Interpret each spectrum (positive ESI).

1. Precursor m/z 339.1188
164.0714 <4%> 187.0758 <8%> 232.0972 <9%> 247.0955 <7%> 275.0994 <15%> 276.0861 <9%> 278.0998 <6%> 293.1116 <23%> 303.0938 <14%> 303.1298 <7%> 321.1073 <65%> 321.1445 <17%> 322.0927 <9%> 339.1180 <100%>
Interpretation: Ion C15H19N2O7+, likely [M+H]+ of C15H18N2O7; structure open. RT = 1.7 min

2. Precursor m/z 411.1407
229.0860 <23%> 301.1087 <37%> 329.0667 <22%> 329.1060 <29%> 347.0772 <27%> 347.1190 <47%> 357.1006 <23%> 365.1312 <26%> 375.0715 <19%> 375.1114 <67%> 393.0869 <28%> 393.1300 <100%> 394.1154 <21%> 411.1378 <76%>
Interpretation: Precursor loses NH3 to 394.1154, H2O to 393.1300. RT = 2.2 min

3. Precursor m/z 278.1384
83.0496 <1%>[C5H7O+] 85.0288 <1%>[C4H5O2+] 111.0444 <3%>[C6H7O2+] 118.0864 <2%>[C5H12NO2+] 126.0550 <1%>[C6H8NO2+] 129.0548 <1%>[C6H9O3+] 213.9229 <2%> 218.1174 <1%>[C13H16NO2+] 232.0962 <2%> 246.1332 <1%> 260.0892 <4%> 260.1292 <3%>[C15H18NO3+] 261.1237 <2%> 278.1394 <100%>[precursor]
Interpretation: Best ion formula, uncertain: C15H20NO4+. RT = 1.5 min

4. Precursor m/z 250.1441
98.0604 <1%>[C5H8NO+] 126.0554 <1%>[C6H8NO2+] 176.1076 <2%>[C11H14NO+] 190.0862 <1%>[C11H12NO2+] 190.1234 <1%>[C12H16NO+] 204.1028 <3%>[C12H14NO2+] 204.1384 <1%>[C13H18NO+] 206.1188 <2%>[C12H16NO2+] 215.0915 <1%> 218.0825 <1%> 232.0615 <1%> 232.0968 <10%> 232.1326 <4%>[C14H18NO2+] 250.1446 <100%>[precursor]
Interpretation: Ion formula C14H20NO3+; adduct and structure open. RT = 2.0 min

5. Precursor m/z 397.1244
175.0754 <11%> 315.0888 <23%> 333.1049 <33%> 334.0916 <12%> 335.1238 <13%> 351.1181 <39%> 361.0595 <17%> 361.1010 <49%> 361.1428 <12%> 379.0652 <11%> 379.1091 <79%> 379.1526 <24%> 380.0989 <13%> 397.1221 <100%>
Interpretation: Precursor loses NH3 to 380.0989, CH2O2 to 351.1181. RT = 1.2 min

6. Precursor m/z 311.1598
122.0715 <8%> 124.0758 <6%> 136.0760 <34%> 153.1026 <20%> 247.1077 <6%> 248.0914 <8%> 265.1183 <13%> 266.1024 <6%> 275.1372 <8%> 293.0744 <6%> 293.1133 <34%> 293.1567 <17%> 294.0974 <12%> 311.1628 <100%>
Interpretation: Precursor loses C2H7N to 266.1024, C2H6O to 265.1183. Small ions: 153.1026 C8H13N2O+, 136.0760 C8H10NO+, 124.0758 C7H10NO+, 122.0715 C6H8N3+. Commonly read as 136.0760 (tyrosine immonium), though other structures fit. RT = 2.0 min

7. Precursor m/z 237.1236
120.0806 <4%>[C8H10N+] 124.0391 <3%>[C6H6NO2+] 138.0549 <3%>[C7H8NO2+] 146.0600 <6%>[C9H8NO+] 164.0704 <5%>[C9H10NO2+] 175.1229 <2%>[C11H15N2+] 191.0832 <7%> 191.1191 <8%>[C11H15N2O+] 195.0759 <2%>[C9H11N2O3+] 205.0972 <3%>[C11H13N2O2+] 213.9238 <5%> 219.0804 <4%> 219.1127 <18%>[C12H15N2O2+] 237.1237 <100%>[precursor]
Interpretation: Ion C12H17N2O3+, likely [M+H]+ of C12H16N2O3; structure open. RT = 1.9 min

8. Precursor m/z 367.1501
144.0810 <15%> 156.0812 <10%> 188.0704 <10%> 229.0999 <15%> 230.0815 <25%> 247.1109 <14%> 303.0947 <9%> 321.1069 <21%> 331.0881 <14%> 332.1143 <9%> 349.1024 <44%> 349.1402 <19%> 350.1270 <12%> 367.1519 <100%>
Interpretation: Ion formula C17H23N2O7+; adduct and structure open. RT = 1.6 min

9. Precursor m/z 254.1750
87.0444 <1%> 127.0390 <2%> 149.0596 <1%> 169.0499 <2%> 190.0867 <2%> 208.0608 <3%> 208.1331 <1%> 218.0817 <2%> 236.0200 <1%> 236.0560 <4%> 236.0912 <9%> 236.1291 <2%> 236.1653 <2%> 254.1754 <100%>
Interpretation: Best ion formula, uncertain: C14H24NO3+. The call may need more than this one scan. RT = 1.5 min

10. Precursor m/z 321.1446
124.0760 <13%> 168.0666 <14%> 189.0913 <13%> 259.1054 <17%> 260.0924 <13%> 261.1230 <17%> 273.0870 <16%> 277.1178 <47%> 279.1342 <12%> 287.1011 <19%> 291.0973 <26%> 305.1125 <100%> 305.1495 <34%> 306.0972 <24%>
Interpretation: Ion formula C16H21N2O5+; adduct and structure open. This scan alone may not settle the call. RT = 2.3 min

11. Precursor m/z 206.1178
86.0603 <2%>[C4H8NO+] 97.0287 <3%>[C5H5O2+] 97.0651 <2%>[C6H9O+] 98.0603 <2%>[C5H8NO+] 99.0441 <5%>[C5H7O2+] 114.0552 <9%>[C5H8NO2+] 118.0864 <6%>[C5H12NO2+] 126.0550 <2%>[C6H8NO2+] 132.1021 <2%> 156.0658 <13%> 174.0767 <3%> 174.1130 <2%> 188.1073 <3%>[C12H14NO+] 206.1180 <100%>[precursor]
Interpretation: Best ion formula, uncertain: C12H16NO2+. RT = 1.2 min

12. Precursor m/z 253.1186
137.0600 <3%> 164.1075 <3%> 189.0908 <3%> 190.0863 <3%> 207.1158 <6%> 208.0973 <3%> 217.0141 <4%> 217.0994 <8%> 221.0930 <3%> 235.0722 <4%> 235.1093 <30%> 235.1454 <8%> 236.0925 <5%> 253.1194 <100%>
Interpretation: Ion C12H17N2O4+, likely [M+H]+ of C12H16N2O4; structure open. RT = 2.0 min

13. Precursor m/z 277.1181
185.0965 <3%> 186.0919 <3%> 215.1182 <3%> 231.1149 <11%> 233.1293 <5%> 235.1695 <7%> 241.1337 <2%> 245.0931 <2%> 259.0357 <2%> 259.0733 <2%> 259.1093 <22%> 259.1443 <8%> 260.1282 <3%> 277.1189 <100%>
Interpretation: Ion C14H17N2O4+, likely [M+H]+ of C14H16N2O4; structure open. RT = 2.3 min

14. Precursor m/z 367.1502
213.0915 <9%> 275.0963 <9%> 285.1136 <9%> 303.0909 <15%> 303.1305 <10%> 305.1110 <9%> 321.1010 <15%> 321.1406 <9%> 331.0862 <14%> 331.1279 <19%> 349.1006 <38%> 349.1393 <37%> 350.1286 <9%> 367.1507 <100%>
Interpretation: Ion formula C17H23N2O7+; adduct and structure open. This scan alone may not settle the call. RT = 2.4 min

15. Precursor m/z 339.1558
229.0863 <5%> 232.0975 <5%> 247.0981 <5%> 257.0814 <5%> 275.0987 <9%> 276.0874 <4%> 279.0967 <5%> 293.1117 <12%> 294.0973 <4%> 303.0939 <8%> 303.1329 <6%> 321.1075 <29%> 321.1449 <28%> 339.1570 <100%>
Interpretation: Ion formula C16H23N2O6+; adduct and structure open. RT = 2.2 min

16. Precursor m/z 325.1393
124.0758 <5%>[C7H10NO+] 247.1099 <5%> 261.1218 <6%> 262.1070 <6%>[C14H16NO4+] 275.1025 <6%>[C14H15N2O4+] 279.0938 <6%> 279.1331 <9%> 289.1173 <8%> 290.1028 <7%>[C15H16NO5+] 293.1139 <5%>[C14H17N2O5+] 307.0903 <14%> 307.1289 <46%>[C15H19N2O5+] 308.1105 <12%> 325.1404 <100%>[precursor]
Interpretation: Ion C15H21N2O6+, likely [M+H]+ of C15H20N2O6; structure open. RT = 2.4 min

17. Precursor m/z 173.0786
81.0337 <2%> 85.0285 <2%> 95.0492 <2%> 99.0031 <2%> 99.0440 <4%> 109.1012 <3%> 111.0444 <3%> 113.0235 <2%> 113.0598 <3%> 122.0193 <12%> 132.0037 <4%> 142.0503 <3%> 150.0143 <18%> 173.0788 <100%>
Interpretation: Best ion formula, uncertain: C6H14NaO4+. RT = 1.1 min

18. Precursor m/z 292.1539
96.0812 <1%>[C6H10N+] 98.0600 <1%>[C5H8NO+] 99.0442 <1%>[C5H7O2+] 114.0553 <1%>[C5H8NO2+] 192.1387 <1%>[C12H18NO+] 193.0498 <1%>[C10H9O4+] 197.0932 <1%> 246.1474 <1%> 257.0674 <1%> 264.1203 <1%> 274.1096 <1%> 274.1450 <3%>[C16H20NO3+] 285.1427 <1%> 292.1546 <100%>[precursor]
Interpretation: Best ion formula, uncertain: C16H22NO4+. RT = 1.5 min

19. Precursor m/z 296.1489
88.0396 <13%>[C3H6NO2+] 127.0395 <4%>[C6H7O3+] 178.0863 <5%>[C10H12NO2+] 194.1038 <4%> 204.1031 <4%>[C12H14NO2+] 232.0988 <4%> 236.1294 <6%>[C13H18NO3+] 238.1080 <9%>[C12H16NO4+] 250.1086 <4%>[C13H16NO4+] 260.0925 <4%> 278.0675 <4%> 278.1035 <13%> 278.1431 <4%> 296.1496 <100%>[precursor]
Interpretation: Ion formula C15H22NO5+; adduct and structure open. RT = 2.0 min

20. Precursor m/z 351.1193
152.0714 <4%>[C8H10NO2+] 218.0813 <5%>[C12H12NO3+] 287.0986 <11%> 289.1176 <6%> 305.1127 <22%>[C15H17N2O5+] 307.1303 <5%>[C15H19N2O5+] 315.0934 <8%> 315.1311 <4%> 316.0801 <4%> 333.0658 <9%> 333.1075 <42%>[C16H17N2O6+] 333.1453 <18%> 334.1388 <4%> 351.1187 <100%>[precursor]
Interpretation: Best ion formula, uncertain: C16H19N2O7+. RT = 1.5 min

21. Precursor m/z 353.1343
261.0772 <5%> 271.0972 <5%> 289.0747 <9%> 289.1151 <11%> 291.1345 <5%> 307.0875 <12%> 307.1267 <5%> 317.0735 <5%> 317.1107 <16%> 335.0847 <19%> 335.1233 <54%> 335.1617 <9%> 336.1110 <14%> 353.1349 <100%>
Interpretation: Best ion formula, uncertain: C16H21N2O7+. RT = 1.8 min

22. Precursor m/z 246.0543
95.0605 <16%>[C5H7N2+] 97.0763 <4%>[C5H9N2+] 111.0444 <3%>[C6H7O2+] 111.0554 <11%>[C5H7N2O+] 128.0709 <3%>[C6H10NO2+] 138.1028 <26%>[C7H12N3+] 152.0821 <5%>[C7H10N3O+] 200.0492 <47%>[C7H10N3O2S+] 204.1067 <7%> 218.0602 <4%>[C7H12N3O3S+] 228.0659 <2%> 246.0549 <100%>[precursor]
Interpretation: Best ion formula, uncertain: C8H12N3O4S+. This scan alone may not settle the call. RT = 1.5 min

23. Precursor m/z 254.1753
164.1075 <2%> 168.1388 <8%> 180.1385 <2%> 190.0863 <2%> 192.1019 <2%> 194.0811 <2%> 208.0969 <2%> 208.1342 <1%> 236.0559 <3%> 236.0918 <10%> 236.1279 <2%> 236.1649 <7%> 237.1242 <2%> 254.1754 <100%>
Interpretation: Best ion formula, uncertain: C14H24NO3+. The call may need more than this one scan. RT = 2.3 min

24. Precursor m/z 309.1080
126.0221 <10%> 245.0903 <10%>[C10H15NO6+•] 263.1026 <15%>[C13H15N2O4+] 263.1368 <10%> 264.0852 <11%> 265.1183 <10%>[C13H17N2O4+] 273.0873 <13%>[C14H13N2O4+] 273.1233 <20%> 279.1452 <18%> 291.0978 <63%>[C14H15N2O5+] 291.1339 <68%> 292.0821 <17%>[C14H14NO6+] 292.1204 <9%> 309.1084 <100%>[precursor]
Interpretation: Ion C14H17N2O6+, likely [M+H]+ of C14H16N2O6; structure open. This scan alone may not settle the call. RT = 2.3 min

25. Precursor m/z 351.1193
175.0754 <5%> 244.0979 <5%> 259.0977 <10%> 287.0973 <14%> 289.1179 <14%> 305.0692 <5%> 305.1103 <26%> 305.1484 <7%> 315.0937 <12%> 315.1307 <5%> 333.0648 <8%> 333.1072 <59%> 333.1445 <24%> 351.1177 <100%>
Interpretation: Best ion formula, uncertain: C16H19N2O7+. This ion alone may not settle the call. RT = 1.9 min

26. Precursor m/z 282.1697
149.0967 <4%>[C10H13O+] 151.0758 <4%>[C9H11O2+] 178.0868 <5%>[C10H12NO2+] 191.1072 <4%>[C12H15O2+] 194.1177 <4%>[C11H16NO2+] 224.0920 <7%>[C11H14NO4+] 236.0925 <4%> 236.1284 <15%>[C13H18NO3+] 240.1238 <3%>[C12H18NO4+] 246.1336 <9%> 264.0835 <8%> 264.1229 <5%> 264.1447 <5%> 282.1704 <100%>[precursor]
Interpretation: Ion C15H24NO4+, likely [M+H]+ of C15H23NO4; structure open. RT = 2.1 min

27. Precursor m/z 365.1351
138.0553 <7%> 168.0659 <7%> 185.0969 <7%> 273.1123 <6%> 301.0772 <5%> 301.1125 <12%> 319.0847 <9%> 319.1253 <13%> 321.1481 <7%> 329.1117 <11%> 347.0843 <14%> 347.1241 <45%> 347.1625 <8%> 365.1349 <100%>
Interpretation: Precursor loses H2O to 347.1241. Small ions: 168.0659 C8H10NO3+, 138.0553 C7H8NO2+. RT = 2.1 min

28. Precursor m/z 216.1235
98.0603 <44%>[C5H8NO+] 113.0601 <15%>[C6H9O2+] 124.0759 <19%>[C7H10NO+] 125.0600 <16%>[C7H9O2+] 140.0708 <38%>[C7H10NO2+] 142.0865 <13%>[C7H12NO2+] 148.0970 <13%>[C6H14NO3+] 152.0708 <11%>[C8H10NO2+] 156.1023 <22%>[C8H14NO2+] 166.0868 <10%>[C9H12NO2+] 170.0815 <34%>[C8H12NO3+] 184.0972 <18%>[C9H14NO3+] 198.0764 <48%> 216.1230 <100%>[precursor]
Interpretation: Ion formula C10H18NO4+; adduct and structure open. RT = 2.2 min

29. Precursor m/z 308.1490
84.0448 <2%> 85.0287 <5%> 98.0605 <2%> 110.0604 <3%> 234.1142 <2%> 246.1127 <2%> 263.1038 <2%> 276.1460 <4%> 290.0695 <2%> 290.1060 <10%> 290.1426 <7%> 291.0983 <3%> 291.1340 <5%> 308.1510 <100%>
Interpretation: Small ions: 110.0604 C6H8NO+, 98.0605 C5H8NO+, 85.0287 C4H5O2+, 84.0448 C4H6NO+. Commonly read as 84.0448 (glutamate or glutamine fragment), though other structures fit. RT = 1.2 min

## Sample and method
Source given for the study: environmental samples
Mass spectrometer: Q-Exactive
Preparation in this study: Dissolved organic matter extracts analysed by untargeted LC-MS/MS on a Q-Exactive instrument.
Run details: method: Q-Exactive LC-MS/MS; material: seawater dissolved organic matter extract
Dataset: DOM Scripps Pier - 02162016
